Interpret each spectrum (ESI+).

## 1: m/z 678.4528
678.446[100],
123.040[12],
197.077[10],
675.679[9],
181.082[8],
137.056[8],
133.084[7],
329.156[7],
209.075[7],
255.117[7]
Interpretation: Unknown. Eluted at 574 s.

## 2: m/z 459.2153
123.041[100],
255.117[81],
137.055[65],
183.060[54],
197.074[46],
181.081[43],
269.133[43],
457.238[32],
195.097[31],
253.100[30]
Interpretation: Candidate ion formulas, none certain: C21H35N2O7S+ 0.11. Eluted at 651 s.

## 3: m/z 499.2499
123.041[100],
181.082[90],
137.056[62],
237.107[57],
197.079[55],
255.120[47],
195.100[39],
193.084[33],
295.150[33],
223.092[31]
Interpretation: Best ion formula, uncertain: C23H40NaO10+. This scan alone may not settle the call. Eluted at 696 s.

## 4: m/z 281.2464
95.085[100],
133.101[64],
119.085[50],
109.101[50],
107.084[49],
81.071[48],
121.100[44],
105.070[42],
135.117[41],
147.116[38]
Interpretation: Tentatively the lipid FA 18:1;O (C18H34O3, [M+H-H2O]+). Eluted at 483 s.

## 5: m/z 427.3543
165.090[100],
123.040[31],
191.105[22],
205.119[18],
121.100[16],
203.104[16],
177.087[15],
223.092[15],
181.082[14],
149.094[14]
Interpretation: Best ion formula, uncertain: C29H47O2+. Eluted at 494 s.

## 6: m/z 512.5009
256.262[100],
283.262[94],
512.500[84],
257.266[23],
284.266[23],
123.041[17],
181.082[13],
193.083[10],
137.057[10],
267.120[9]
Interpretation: Best ion formula, uncertain: C32H66NO3+. This scan alone may not settle the call. Eluted at 544 s.

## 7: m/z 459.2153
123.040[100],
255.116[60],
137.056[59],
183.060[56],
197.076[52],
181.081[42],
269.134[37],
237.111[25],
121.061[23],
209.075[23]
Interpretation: Candidate ion formulas, none certain: C21H35N2O7S+ 0.13. Eluted at 637 s.

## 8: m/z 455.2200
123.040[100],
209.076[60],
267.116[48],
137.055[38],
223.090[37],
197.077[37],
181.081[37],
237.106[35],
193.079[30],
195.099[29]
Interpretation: Candidate ion formulas, none certain: C22H35N2O6S+ 0.17. Eluted at 630 s.

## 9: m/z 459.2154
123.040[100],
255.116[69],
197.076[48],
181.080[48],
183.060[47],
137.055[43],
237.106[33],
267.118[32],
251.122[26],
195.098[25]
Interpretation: Candidate ion formulas, none certain: C21H35N2O7S+ 0.12. Eluted at 629 s.

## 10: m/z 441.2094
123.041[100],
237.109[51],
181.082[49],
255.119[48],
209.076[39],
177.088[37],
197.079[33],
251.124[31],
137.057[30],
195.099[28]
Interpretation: Best ion formula, uncertain: C20H34NaO9+. This scan alone may not settle the call. Eluted at 711 s.

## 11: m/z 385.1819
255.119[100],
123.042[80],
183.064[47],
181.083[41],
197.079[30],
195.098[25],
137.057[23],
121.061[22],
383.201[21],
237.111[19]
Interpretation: Best ion formula, uncertain: C17H30NaO8+. Eluted at 698 s.

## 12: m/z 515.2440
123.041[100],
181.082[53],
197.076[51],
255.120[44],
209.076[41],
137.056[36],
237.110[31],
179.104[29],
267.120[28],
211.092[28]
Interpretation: Best ion formula, uncertain: C21H35N6O9+. The call may need more than this one scan. Eluted at 693 s.

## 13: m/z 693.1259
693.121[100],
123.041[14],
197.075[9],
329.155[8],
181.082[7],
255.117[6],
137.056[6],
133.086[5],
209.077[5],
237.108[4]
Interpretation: Not annotated. Eluted at 573 s.

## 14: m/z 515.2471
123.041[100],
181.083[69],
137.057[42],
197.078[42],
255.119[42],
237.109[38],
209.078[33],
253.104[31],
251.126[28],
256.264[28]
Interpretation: Best ion formula, uncertain: C21H35N6O9+. The call may need more than this one scan. Eluted at 724 s.

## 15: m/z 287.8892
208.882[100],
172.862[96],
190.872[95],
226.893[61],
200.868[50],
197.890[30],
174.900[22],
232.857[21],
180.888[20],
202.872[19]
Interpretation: Reads as inorganic or metal-containing ion. Eluted at 747 s.

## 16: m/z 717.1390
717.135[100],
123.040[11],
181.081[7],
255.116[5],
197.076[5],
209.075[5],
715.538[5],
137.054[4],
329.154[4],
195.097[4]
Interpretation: Not annotated. Eluted at 595 s.

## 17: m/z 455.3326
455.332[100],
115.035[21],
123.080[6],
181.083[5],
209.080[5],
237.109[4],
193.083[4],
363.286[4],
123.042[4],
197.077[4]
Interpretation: Best ion formula, uncertain: C24H48NaO6+. This scan alone may not settle the call. Eluted at 434 s.

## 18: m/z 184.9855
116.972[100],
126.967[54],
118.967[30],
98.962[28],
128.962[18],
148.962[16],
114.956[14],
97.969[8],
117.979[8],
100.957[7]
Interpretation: Reads as inorganic or metal-containing ion. Eluted at 739 s.

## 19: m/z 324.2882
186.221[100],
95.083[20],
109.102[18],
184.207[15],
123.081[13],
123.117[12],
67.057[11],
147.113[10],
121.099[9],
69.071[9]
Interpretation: Best ion formula, uncertain: C20H38NO2+. This scan alone may not settle the call. Eluted at 436 s.

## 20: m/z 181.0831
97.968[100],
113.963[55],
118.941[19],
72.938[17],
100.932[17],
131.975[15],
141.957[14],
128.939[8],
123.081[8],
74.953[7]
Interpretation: Reads as inorganic or metal-containing ion. Eluted at 751 s.

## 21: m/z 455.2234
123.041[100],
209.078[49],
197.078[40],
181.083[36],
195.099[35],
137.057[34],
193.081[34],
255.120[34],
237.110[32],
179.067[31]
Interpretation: C21H36NaO9+; most likely C21H36O9 as [M+Na]+. No structure assigned. This scan alone may not settle the call. Eluted at 700 s.

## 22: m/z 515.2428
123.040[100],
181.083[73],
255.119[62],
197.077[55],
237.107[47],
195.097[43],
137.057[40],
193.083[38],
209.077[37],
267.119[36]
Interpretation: Best ion formula, uncertain: C21H35N6O9+. The call may need more than this one scan. Eluted at 691 s.

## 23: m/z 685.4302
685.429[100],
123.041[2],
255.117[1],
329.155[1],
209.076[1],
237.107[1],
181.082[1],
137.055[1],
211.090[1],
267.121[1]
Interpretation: Best ion formula, uncertain: C42H63NaO4P+. This ion alone may not settle the call. Eluted at 660 s.

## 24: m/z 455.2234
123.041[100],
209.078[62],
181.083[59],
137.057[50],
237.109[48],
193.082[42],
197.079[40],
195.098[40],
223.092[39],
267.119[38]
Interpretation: C21H36NaO9+; most likely C21H36O9 as [M+Na]+. No structure assigned. This scan alone may not settle the call. Eluted at 693 s.

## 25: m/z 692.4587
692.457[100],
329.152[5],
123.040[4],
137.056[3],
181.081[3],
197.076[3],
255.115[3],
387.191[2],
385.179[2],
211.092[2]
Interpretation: Best ion formula, uncertain: C35H66NO12+. The call may need more than this one scan. Eluted at 614 s.

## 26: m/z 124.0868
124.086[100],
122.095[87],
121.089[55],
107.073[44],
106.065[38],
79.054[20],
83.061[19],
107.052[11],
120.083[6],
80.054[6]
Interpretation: Best ion formula, uncertain: C6H10N3+. May be an in-source fragment. Much of the strong signal is not assigned to this ion. Eluted at 730 s.

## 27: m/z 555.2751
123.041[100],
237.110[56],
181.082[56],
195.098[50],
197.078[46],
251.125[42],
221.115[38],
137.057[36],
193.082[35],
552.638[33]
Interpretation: Candidate ion formulas, none certain: C26H44NaO11+ 0.09. Eluted at 710 s.

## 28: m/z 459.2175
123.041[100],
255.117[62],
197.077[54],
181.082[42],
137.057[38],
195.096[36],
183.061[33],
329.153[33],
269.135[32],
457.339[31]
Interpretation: Unassigned. Eluted at 677 s.

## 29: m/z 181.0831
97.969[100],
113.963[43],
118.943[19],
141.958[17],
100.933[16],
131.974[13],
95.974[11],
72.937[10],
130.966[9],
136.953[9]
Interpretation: Reads as inorganic or metal-containing ion. Eluted at 749 s.

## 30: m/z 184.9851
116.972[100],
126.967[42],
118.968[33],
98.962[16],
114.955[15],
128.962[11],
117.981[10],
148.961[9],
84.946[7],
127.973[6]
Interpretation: Reads as inorganic or metal-containing ion. Eluted at 736 s.

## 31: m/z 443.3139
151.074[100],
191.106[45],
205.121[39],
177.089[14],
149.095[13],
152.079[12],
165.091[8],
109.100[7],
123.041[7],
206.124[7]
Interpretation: Tentatively CC(=CCCC1(C)CCc2c(C)c(O)cc(C)c2O1)CCC=C(C)CCCC(C)C(=O)O or a related isomer (C28H42O4, [M+H]+). Class: Prenol lipids. Eluted at 468 s.
Ranked candidates for C28H42O4 [M+H]+: CC(=CCCC1(C)CCc2c(C)c(O)cc(C)c2O1)CCC=C(C)CCCC(C)C(=O)O: 8%; COc1cc(C)c2c(c1)CCC(C)(CCC=C(C)CCC=C(C)CCCC(C)C(=O)O)O2: 8%; CC(=CCCC1(C)CCc2cc(O)c(C)c(C)c2O1)CCC=C(C)CCCC(C)C(=O)O (in silico): 7%; COC(=O)C(C)CCCC(C)=CCCC(C)=CCCC1(C)CCc2cc(O)cc(C)c2O1: 4%; something else: 73%

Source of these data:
Organism: Mus musculus
MS platform: maXis
Preparation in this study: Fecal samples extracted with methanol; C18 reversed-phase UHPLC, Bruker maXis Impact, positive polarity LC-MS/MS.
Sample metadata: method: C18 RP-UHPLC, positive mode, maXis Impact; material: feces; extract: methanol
Data set: SEED Mouse Fecal
